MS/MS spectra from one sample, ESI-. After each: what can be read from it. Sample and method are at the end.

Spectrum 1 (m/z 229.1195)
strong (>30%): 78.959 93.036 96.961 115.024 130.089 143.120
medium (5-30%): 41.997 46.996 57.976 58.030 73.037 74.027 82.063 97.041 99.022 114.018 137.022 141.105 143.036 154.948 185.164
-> C10H17N2O4-; most likely C10H18N2O4 as [M-H]-. No structure assigned. Elutes at 3.8 min.

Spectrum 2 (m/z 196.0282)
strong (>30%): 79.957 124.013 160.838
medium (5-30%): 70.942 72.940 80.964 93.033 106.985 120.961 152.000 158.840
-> The ion is C5H10NO5S-. A better scan would help confirm this. Much of the strong signal is not assigned to this ion. The spectrum may be mixed. Elutes at 3.8 min.

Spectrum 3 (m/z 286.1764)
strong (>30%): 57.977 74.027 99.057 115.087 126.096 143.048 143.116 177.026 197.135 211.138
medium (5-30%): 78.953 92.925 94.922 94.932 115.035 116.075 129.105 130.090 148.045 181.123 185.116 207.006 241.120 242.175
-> Ion formula probably C13H24N3O4-. The call may need more than this one scan. Much of the strong signal is not assigned to this ion. Elutes at 3.8 min.

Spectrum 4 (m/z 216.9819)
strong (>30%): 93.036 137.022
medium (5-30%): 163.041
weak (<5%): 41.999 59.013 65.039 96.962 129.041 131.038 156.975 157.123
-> Ion formula probably C7H5O6S-. Class: Organic sulfuric acids and derivatives. Elutes at 3.8 min.
Assigned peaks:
  93.036 C6H5O-
Structure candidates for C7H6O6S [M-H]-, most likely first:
  4-Hydroxybenzoic acid sulfate, O=C(O)c1ccc(OS(=O)(=O)O)cc1 (11%)
  3-Hydroxybenzoic acid sulfate, O=C(O)c1cccc(OS(=O)(=O)O)c1 (10%)
  not listed (79%)

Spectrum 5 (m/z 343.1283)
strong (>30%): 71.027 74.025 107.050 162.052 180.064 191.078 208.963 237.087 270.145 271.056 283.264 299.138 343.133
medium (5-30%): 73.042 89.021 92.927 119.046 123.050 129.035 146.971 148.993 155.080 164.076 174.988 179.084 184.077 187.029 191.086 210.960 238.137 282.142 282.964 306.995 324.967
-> Precursor loses CO2 to 299.138. By mass alone: 74.025 C2H4NO2-. Commonly read as 74.025 (glycinate), though other structures fit. No formula scored well. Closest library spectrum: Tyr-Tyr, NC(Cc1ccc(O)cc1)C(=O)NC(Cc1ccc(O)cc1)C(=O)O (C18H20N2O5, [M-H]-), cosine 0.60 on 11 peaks; too weak to name it. Elutes at 3.8 min.

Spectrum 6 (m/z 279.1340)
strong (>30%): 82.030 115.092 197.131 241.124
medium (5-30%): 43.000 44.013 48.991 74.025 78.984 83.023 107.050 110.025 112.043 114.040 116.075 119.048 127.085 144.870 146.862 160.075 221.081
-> The ion is C14H19N2O4-. A better scan would help confirm this. Elutes at 3.8 min.

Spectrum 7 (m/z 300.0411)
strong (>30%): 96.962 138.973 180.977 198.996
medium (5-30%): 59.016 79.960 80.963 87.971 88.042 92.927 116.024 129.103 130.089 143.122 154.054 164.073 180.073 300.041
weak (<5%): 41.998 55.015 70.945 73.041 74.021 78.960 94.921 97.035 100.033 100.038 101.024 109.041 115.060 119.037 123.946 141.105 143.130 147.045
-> C8H14NO9S-; most likely C8H15NO9S as [M-H]-. No structure assigned. Elutes at 3.8 min.
Assigned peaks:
  300.041 C8H14NO9S- (precursor)
  154.054 C4H12NO3S-
Structure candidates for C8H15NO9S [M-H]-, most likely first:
  N-Acetylglucosamine 6-sulfate, CC(=O)NC1C(O)OC(COS(=O)(=O)O)C(O)C1O (33%)
  N-acetyl-d-galactosamine 4-sulfate, CC(=O)NC(C=O)C(O)C(OS(=O)(=O)O)C(O)CO (17%)
  CC(=O)NC1C(O)OC(CO)C(OS(=O)(=O)O)C1O (5%)
  CC(=O)NC(C=O)C(OS(=O)(=O)O)C(O)C(O)CO (4%)
  N-Acetylgalactosamine 6-sulfate, CC(=O)NC(C=O)C(O)C(O)C(O)COS(=O)(=O)O (4%)
  not listed (37%)

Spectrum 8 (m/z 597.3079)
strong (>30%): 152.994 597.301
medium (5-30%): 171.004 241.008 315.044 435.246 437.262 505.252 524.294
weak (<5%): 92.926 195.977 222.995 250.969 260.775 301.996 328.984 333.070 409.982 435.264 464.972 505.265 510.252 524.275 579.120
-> Tentatively the lipid LPI 18:1 (C27H51O12P, [M-H]-). A better scan would help confirm this. Elutes at 3.8 min.
Assigned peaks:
  597.301 C27H50O12P- (precursor)
  505.252 C24H42O9P-
  437.262 C21H42O7P-
  435.264 C25H40O4P-
  435.246 C21H40O7P-
  152.994 C3H6O5P-

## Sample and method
Organism: Homo sapiens
MS platform: ABI Sciex 6600 TripleTOF
Genotype: circLARP2 knockout
Material: Cultured cells
Strain: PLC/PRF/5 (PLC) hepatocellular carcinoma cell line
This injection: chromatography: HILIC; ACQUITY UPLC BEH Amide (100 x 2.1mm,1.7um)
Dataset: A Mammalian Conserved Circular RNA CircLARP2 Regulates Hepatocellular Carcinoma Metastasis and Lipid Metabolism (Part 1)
